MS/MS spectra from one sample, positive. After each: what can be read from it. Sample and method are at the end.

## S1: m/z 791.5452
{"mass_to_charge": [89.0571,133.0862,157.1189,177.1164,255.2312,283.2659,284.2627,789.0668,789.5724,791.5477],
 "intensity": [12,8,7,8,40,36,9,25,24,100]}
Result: Unknown. Retention time: 7.3 min.

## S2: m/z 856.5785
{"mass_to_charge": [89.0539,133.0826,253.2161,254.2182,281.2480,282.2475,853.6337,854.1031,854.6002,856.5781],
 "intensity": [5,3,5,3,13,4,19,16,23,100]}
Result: Ion formula probably C48H84NNaO8P+. This ion alone may not settle the call. Retention time: 6.3 min.

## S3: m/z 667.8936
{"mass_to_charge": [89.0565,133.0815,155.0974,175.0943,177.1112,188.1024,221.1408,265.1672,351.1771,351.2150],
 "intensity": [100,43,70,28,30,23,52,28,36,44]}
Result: No confident match or formula. Retention time: 3.1 min.

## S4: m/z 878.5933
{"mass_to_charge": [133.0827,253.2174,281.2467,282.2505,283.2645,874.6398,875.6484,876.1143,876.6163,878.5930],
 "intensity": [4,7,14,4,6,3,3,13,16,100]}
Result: Ion formula probably C47H86NNaO10P+. This ion alone may not settle the call. Retention time: 6.2 min.

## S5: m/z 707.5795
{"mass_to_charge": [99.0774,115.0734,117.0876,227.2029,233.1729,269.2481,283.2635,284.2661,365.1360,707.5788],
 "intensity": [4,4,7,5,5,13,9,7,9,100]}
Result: No annotation. Retention time: 7.1 min.

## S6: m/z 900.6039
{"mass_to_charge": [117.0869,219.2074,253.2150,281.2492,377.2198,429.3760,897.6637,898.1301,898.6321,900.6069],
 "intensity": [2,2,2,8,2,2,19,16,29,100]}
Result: Ion formula probably C46H87NNaO14+. This ion alone may not settle the call. Retention time: 6.1 min.

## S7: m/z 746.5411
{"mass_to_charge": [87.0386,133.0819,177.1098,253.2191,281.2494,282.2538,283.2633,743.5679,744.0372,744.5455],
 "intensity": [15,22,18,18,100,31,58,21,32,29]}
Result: Not annotated. Retention time: 6.6 min.

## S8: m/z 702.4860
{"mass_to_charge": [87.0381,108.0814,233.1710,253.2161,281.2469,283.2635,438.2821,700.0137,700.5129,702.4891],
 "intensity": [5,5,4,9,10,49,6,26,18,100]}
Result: By mass alone: 108.0814 C7H10N+. Retention time: 6.8 min.

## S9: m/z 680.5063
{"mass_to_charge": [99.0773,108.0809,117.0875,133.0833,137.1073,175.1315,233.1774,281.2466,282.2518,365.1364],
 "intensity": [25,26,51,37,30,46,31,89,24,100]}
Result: By mass alone: 137.1073 C8H13N2+, 108.0809 C7H10N+. Retention time: 6.8 min.

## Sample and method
Species: Homo sapiens
Instrument: maXis
Sample metadata: clinical group: healthy; material: skin
Project: DrugMetabolism
